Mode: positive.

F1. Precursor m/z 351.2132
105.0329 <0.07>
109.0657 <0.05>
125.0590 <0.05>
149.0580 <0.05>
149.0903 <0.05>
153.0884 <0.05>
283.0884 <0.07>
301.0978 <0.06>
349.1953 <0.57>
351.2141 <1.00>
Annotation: Best ion formula, uncertain: C20H31O5+. This scan alone may not settle the call. tR 4.1 min.

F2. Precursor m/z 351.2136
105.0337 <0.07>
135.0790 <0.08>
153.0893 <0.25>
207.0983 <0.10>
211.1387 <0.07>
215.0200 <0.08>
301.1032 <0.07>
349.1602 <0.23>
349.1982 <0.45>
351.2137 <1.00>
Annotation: Best ion formula, uncertain: C20H31O5+. This scan alone may not settle the call. tR 4.2 min.

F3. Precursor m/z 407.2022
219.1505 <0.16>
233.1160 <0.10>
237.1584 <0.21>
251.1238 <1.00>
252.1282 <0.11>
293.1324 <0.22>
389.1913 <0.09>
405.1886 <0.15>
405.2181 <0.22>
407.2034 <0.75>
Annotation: Best ion formula, uncertain: C20H32NaO7+. (p = 0.69). tR 4.2 min.
Peaks: m/z 293.1324 C14H22NaO5+ loss of C6H10O2; m/z 389.1913 C20H30NaO6+ loss of H2O; m/z 407.2034 C20H32NaO7+ precursor

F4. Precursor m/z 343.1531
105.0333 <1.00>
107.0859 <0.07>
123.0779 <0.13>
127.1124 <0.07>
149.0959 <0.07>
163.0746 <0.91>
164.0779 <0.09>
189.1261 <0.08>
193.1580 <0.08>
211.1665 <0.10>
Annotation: C20H23O5+; most likely C20H22O5 as [M+H]+. No structure assigned. (p = 0.75). tR 4.3 min.
Candidates for C20H22O5 [M+H]+, with the chance of each: Di(propylene glycol) dibenzoate, CC(COCC(C)OC(=O)c1ccccc1)OC(=O)c1ccccc1 0.30; 2-(2-benzoyloxypropoxy)propyl benzoate, CC(COC(=O)c1ccccc1)OCC(C)OC(=O)c1ccccc1 0.18; 3-(3-benzoyloxypropoxy)propyl benzoate, O=C(OCCCOCCCOC(=O)c1ccccc1)c1ccccc1 0.15; 2-(1-benzoyloxypropan-2-yloxy)propyl benzoate, CC(COC(=O)c1ccccc1)OC(C)COC(=O)c1ccccc1 0.03; something else 0.34
Peaks: m/z 105.0333 C7H5O+; m/z 107.0859 C8H11+; m/z 123.0779 C8H11O+; m/z 127.1124 C8H15O+; m/z 149.0959 C10H13O+ loss of C10H10O4; m/z 163.0746 C10H11O2+ loss of C10H12O3; m/z 189.1261 C13H17O+ loss of C7H6O4

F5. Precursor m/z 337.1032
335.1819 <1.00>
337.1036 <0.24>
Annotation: Composition C18H18NaO5+; not identified further. This scan alone may not settle the call. Some main peaks are unassigned, so the spectrum may be mixed. tR 4.3 min.

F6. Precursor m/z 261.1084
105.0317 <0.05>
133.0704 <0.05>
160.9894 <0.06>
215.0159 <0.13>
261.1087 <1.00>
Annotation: Best ion formula, uncertain: C13H18NaO4+. This ion alone may not settle the call. tR 4.4 min.

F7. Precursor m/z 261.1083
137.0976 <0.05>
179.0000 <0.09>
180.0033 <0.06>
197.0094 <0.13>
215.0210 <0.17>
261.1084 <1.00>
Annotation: Best ion formula, uncertain: C13H18NaO4+. This ion alone may not settle the call. tR 4.4 min.

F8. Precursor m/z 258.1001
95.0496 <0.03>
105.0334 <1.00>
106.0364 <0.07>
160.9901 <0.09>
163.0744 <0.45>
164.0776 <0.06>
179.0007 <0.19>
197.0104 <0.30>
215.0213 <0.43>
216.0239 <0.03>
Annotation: Likely calcium adduct ion: CaC10H20NO4+. (p = 0.52). tR 4.5 min.

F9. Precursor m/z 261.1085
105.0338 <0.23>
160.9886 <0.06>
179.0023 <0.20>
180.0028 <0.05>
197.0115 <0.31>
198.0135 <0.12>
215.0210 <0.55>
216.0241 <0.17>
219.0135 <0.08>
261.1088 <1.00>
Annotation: Best ion formula, uncertain: C13H18NaO4+. This ion alone may not settle the call. Some main peaks are unassigned, so the spectrum may be mixed. tR 4.6 min.

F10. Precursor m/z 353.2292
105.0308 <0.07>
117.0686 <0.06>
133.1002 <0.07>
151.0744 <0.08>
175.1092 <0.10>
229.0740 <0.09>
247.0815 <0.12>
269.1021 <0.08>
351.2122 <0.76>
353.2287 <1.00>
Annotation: Best ion formula, uncertain: C20H33O5+. This scan alone may not settle the call. tR 4.7 min.

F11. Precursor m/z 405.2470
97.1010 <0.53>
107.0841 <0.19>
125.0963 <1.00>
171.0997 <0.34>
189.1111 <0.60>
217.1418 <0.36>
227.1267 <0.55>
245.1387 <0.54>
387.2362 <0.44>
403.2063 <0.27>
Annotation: Best ion formula, uncertain: C20H37O8+. tR 4.7 min.
Peaks: m/z 97.1010 C7H13+; m/z 107.0841 C8H11+; m/z 125.0963 C8H13O+; m/z 171.0997 C9H15O3+; m/z 189.1111 C9H17O4+; m/z 217.1418 C11H21O4+ loss of C9H16O4; m/z 227.1267 C12H19O4+ loss of C8H18O4; m/z 245.1387 C12H21O5+ loss of C8H16O3; m/z 387.2362 C20H35O7+ loss of H2O

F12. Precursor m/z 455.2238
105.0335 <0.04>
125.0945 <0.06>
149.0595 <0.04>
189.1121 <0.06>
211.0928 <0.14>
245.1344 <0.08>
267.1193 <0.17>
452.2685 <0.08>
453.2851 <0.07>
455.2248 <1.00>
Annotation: Best ion formula, uncertain: C21H36NaO9+. tR 4.8 min.
Peaks: m/z 105.0335 C7H5O+; m/z 149.0595 C9H9O2+; m/z 189.1121 C9H17O4+; m/z 211.0928 C9H16NaO4+; m/z 455.2248 C21H36NaO9+ precursor

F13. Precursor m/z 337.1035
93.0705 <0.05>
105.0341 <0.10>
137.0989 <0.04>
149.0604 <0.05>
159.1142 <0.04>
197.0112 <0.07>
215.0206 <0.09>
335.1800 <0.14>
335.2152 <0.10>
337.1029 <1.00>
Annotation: Best ion formula, uncertain: C18H18NaO5+. tR 4.9 min.

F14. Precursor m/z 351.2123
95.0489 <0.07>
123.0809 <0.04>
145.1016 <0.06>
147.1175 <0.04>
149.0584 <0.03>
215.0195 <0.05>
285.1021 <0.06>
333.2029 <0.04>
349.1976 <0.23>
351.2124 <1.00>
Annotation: Best ion formula, uncertain: C18H32NaO5+. This scan alone may not settle the call. tR 4.9 min.

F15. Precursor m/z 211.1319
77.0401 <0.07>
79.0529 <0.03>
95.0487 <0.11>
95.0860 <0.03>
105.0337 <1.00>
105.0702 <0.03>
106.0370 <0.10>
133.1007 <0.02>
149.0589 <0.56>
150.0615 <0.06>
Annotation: Best ion formula, uncertain: C12H19O3+. This scan alone may not settle the call. (p = 0.85). tR 4.9 min.
Peaks: m/z 95.0487 C6H7O+ loss of C6H12O2; m/z 105.0337 C7H5O+ loss of C5H14O2; m/z 149.0589 C9H9O2+ loss of C3H10O

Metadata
Organism: Homo sapiens
Instrument: maXis
Preparation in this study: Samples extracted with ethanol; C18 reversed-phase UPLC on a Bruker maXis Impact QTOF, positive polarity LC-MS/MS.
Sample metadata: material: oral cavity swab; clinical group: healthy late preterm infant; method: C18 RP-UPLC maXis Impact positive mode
